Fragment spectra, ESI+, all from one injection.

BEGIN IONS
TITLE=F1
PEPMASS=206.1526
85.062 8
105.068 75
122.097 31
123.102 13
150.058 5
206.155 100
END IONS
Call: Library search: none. Formula candidates: C13H20NO+ (score 0.21, explains 62%). Low-mass fragments fit 122.097 C8H12N+. Observed at 11.9 min.

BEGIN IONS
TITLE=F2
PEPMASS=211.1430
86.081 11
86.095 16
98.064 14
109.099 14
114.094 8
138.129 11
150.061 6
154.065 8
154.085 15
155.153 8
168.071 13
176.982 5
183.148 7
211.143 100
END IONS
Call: Tentatively Cyclo(proline-leucine), CC(C)CC1NC(=O)C2CCCN2C1=O or a related isomer (C11H18N2O2, [M+H]+). Observed at 12.0 min.

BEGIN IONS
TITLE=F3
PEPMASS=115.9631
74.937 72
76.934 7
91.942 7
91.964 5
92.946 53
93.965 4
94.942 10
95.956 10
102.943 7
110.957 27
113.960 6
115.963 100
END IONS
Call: Likely inorganic or metal-containing ion. Observed at 12.1 min.

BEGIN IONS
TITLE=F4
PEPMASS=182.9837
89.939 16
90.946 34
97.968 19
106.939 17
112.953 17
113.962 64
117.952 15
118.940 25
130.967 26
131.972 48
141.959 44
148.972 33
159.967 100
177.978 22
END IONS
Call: Likely inorganic or metal-containing ion. A better scan would help confirm this. Observed at 12.6 min.

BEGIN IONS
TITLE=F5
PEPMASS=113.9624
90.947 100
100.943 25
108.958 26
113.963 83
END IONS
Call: Likely iron adduct ion: FeC2H4NO+. A better scan would help confirm this. Observed at 12.6 min.

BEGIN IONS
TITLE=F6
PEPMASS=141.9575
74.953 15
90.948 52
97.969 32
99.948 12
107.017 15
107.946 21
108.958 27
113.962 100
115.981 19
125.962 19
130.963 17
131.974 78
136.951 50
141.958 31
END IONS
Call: Likely inorganic or metal-containing ion. A better scan would help confirm this. Observed at 12.7 min.

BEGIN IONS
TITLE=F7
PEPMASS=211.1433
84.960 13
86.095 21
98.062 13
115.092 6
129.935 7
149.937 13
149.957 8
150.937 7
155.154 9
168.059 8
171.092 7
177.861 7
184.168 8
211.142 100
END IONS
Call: The ion is C11H19N2O2+. A better scan would help confirm this. Observed at 12.7 min.

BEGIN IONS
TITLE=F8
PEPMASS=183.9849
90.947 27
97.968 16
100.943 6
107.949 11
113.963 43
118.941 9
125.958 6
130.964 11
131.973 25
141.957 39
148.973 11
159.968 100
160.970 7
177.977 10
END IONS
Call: Likely inorganic or metal-containing ion. Observed at 12.8 min.

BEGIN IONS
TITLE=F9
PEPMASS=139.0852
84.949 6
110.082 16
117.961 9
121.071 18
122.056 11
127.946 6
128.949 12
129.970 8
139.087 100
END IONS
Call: Tentative composition C7H11N2O+. A better scan would help confirm this. Observed at 12.9 min.

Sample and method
Study organism: Escherichia coli
MS platform: maXis 4G
Run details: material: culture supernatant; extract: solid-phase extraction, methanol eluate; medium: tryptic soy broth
Study: AMG Bloom Attack
